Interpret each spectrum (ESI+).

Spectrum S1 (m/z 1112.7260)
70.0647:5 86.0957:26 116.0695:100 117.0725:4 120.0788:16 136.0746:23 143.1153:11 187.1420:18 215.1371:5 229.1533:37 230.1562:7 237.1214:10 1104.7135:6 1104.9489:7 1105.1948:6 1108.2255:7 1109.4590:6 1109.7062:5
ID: Fragments with one fitting formula: 116.0695 C5H10NO2+, 86.0957 C5H12N+. Often a marker: 86.0957 (leucine or isoleucine immonium); isomers are possible. No formula scored well. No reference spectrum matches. It comes off at 4.7 min.

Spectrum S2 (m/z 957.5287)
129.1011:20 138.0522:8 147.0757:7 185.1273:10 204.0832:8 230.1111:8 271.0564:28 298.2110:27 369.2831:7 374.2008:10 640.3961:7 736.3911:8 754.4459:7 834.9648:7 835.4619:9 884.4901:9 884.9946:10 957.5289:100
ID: Precursor loses C8H13NO5 to 754.4459. No formula scored well. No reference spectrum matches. It comes off at 3.7 min.

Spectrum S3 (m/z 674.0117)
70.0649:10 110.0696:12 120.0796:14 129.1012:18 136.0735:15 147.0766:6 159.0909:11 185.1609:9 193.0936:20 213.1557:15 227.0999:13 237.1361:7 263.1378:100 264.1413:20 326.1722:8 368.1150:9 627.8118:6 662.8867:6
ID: Fragments with one fitting formula: 70.0649 C4H8N+. No formula scored well. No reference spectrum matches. It comes off at 3.8 min.

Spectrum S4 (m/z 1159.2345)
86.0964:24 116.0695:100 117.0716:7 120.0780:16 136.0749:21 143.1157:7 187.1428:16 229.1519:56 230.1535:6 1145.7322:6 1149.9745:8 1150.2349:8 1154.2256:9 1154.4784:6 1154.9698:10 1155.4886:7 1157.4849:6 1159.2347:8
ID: Fragments with one fitting formula: 116.0695 C5H10NO2+, 86.0964 C5H12N+. Often a marker: 86.0964 (leucine or isoleucine immonium); isomers are possible. No formula scored well. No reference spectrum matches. It comes off at 4.7 min.

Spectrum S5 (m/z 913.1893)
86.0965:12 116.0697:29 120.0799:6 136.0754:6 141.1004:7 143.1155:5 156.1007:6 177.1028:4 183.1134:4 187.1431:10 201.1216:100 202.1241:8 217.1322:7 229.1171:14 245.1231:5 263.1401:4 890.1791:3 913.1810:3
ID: Fragments with one fitting formula: 116.0697 C5H10NO2+, 86.0965 C5H12N+. No formula scored well. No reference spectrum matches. It comes off at 4.7 min.

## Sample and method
Organism or sample type: Solanum tuberosum
Mass spectrometer: maXis
Preparation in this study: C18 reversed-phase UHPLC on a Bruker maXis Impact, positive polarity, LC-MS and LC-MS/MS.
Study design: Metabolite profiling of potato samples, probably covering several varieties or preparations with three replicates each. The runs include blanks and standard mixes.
This injection: method: C18 RP-UHPLC, positive mode, maXis Impact
Study: Food potato 2018
Keywords: Food, potato
MassIVE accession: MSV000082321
